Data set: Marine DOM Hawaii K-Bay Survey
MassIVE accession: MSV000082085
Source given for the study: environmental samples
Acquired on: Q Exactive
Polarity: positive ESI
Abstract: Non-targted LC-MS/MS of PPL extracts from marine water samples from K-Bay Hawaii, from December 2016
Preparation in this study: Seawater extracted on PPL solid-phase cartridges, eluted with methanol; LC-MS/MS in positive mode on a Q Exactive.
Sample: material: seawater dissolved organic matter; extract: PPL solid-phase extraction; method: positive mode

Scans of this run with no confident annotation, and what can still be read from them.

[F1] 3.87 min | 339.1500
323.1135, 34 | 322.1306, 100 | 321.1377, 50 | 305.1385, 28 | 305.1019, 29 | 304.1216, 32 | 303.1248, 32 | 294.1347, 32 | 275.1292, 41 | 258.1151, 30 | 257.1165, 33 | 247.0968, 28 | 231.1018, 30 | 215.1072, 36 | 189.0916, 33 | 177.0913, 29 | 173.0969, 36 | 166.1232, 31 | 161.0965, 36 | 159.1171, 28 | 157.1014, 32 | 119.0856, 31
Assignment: Small ions: 166.1232 C10H16NO+, 159.1171 C12H15+, 157.1014 C12H13+, 119.0856 C9H11+.

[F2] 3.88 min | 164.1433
164.1434, 100 [C11H18N+ (precursor)] | 148.0870, 3 | 142.0257, 4 | 141.9788, 8 | 141.0249, 3 | 140.9817, 4 | 139.9823, 3 | 137.1156, 3 | 136.1127, 22 [C9H14N+ loss of C2H4] | 136.0756, 5 | 135.1042, 86 [C9H13N+•] | 134.0962, 2 | 123.0801, 2 | 120.0808, 19 [C8H10N+ loss of C3H8] | 119.0855, 3 | 117.9660, 2 | 116.9664, 2 | 107.0603, 3 | 100.0245, 4
Assignment: Best ion formula, uncertain: C11H18N+. This spectrum alone may not be enough to confirm it.
Ranked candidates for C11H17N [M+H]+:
- N,N-diethyl-3-methylaniline, CCN(CC)c1cccc(C)c1 (35%)
- N,N-diethyl-4-methylaniline, CCN(CC)c1ccc(C)cc1 (3%)
- not listed (62%)

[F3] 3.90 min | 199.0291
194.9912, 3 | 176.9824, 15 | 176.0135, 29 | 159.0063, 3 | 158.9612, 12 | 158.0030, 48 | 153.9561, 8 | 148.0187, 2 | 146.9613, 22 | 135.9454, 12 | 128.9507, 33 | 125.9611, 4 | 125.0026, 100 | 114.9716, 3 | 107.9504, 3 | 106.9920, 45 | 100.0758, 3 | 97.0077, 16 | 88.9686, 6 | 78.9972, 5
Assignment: Likely inorganic or metal-containing ion. This scan alone may not settle the call.

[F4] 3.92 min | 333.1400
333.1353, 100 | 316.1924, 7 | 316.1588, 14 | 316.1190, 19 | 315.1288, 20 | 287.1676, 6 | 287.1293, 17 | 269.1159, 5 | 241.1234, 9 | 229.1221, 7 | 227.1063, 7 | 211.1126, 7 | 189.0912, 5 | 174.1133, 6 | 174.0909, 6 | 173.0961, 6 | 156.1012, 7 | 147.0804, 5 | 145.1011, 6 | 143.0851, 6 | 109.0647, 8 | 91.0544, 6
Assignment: Losses from the precursor: H2O to 315.1288. Small ions: 174.1133 C8H16NO3+, 145.1011 C11H13+, 143.0851 C11H11+, 91.0544 C7H7+.

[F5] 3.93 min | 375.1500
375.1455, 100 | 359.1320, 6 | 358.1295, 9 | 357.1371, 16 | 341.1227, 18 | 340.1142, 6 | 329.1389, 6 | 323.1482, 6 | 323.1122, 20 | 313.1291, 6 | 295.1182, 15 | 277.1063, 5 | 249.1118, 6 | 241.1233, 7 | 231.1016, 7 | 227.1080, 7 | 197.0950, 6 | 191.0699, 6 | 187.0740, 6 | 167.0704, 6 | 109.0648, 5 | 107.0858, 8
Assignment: Losses from the precursor: H2O + NH3 to 340.1142. Small ions: 107.0858 C8H11+.

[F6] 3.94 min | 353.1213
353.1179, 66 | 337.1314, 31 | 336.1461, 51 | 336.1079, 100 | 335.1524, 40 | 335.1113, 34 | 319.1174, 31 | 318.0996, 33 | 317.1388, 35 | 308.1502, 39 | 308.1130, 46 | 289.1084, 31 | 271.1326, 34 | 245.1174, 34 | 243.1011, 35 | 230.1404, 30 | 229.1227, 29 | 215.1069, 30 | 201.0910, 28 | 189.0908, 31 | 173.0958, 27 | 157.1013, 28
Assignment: Losses from the precursor: H2O to 335.1113. Small ions: 157.1013 C12H13+.

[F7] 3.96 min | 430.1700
395.1327, 100 [C19H23O9+ loss of H2O + NH3] | 377.1646, 18 | 377.1206, 69 | 359.1512, 18 | 359.1130, 29 [C19H19O7+ loss of H9NO3] | 350.1313, 33 | 349.1272, 74 [C18H21O7+ loss of CH7NO3] | 331.1546, 32 | 331.1176, 48 [C18H19O6+ loss of CH9NO4] | 313.1431, 17 | 313.1064, 19 [C18H17O5+ loss of CH11NO5] | 285.1122, 42 [C17H17O4+ loss of C2H11NO6] | 257.1168, 34 [C16H17O3+ loss of C3H11NO7] | 243.1019, 33 | 229.1219, 30 [C15H17O2+] | 191.1071, 30 [C12H15O2+] | 167.0707, 17 [C9H11O3+] | 163.0753, 17 [C10H11O2+] | 151.0755, 19 [C9H11O2+] | 133.1015, 20 [C10H13+] | 109.0650, 31 [C7H9O+] | 87.0442, 18 [C4H7O2+]
Assignment: Best ion formula, uncertain: C19H28NO10+.

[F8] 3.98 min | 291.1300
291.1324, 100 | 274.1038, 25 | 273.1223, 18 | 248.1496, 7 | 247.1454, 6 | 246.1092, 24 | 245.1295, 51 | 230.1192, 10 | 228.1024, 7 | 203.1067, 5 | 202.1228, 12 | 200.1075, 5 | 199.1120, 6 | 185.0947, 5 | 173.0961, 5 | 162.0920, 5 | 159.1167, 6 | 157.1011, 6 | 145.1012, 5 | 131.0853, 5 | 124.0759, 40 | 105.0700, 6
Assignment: Likely calcium adduct ion: CaC12H27O3S+.

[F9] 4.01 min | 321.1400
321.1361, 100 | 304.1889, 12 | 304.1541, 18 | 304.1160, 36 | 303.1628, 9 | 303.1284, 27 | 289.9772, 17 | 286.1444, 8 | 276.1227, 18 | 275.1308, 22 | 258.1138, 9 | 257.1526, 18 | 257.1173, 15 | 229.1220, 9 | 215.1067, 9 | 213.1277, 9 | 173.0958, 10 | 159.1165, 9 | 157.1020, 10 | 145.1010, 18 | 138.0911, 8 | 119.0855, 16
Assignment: Small ions: 157.1020 C12H13+, 119.0855 C9H11+.

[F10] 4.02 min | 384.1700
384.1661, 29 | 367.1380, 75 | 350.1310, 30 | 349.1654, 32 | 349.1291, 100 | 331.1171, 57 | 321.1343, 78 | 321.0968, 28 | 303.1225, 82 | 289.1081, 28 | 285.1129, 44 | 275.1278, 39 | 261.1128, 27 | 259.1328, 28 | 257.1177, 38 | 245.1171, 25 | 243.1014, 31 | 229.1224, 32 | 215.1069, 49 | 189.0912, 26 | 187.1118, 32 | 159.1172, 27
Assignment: Likely calcium adduct ion: CaC18H29N2O3Na+.

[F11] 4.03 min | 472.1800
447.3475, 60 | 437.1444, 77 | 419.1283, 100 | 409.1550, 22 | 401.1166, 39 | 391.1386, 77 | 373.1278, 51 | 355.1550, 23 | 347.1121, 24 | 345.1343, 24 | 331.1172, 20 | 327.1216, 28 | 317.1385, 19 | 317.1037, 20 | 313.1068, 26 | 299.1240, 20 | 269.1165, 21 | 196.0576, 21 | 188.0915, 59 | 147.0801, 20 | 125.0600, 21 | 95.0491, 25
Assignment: Losses from the precursor: H2O + NH3 to 437.1444.

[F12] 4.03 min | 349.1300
349.1271, 100 [C18H21O7+ (precursor)] | 333.1382, 7 | 332.1475, 22 | 332.1179, 22 | 331.1597, 9 | 331.1192, 20 [C18H19O6+ loss of H2O] | 313.1449, 11 | 305.1477, 14 | 304.1184, 12 | 303.1247, 16 [C17H19O5+ loss of CH2O2] | 286.1432, 8 | 243.1023, 6 [C15H15O3+ loss of C3H6O4] | 241.1234, 7 [C16H17O2+ loss of C2H4O5] | 229.1215, 7 [C15H17O2+ loss of C3H4O5] | 187.1120, 11 [C13H15O+ loss of C5H6O6] | 183.1165, 6 [C14H15+ loss of C4H6O7] | 159.0803, 7 [C11H11O+ loss of C7H10O6] | 157.1012, 7 [C12H13+ loss of C6H8O7] | 147.0804, 12 [C10H11O+] | 145.1017, 11 [C11H13+] | 143.0855, 7 [C11H11+] | 135.0804, 6 [C9H11O+]
Assignment: Best ion formula, uncertain: C18H21O7+. This scan alone may not settle the call.

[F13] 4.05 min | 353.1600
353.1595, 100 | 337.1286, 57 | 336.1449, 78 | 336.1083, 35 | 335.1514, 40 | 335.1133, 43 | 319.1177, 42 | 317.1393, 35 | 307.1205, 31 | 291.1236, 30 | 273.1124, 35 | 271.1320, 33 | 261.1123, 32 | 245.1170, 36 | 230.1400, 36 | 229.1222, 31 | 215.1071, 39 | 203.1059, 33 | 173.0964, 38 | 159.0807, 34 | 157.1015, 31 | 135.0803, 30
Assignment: Likely calcium adduct ion: CaC12H29N2O7+.

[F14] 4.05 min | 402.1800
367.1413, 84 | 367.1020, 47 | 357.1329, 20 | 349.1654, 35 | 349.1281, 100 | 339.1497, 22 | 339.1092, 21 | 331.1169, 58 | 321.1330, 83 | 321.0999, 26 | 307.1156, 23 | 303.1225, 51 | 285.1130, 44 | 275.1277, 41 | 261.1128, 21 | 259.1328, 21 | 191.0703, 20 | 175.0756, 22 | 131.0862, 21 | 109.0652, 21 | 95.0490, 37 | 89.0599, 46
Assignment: Likely metal adduct ion. This scan alone may not settle the call.

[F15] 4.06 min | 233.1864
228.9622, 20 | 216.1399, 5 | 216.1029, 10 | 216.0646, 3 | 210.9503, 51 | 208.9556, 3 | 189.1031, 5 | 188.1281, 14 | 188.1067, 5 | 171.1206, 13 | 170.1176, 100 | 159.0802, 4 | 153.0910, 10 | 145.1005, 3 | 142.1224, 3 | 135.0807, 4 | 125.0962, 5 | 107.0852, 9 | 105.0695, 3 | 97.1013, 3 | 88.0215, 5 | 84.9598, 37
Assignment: C11H25N2O3+; most likely C11H21NO3 as [M+NH4]+. No structure assigned.
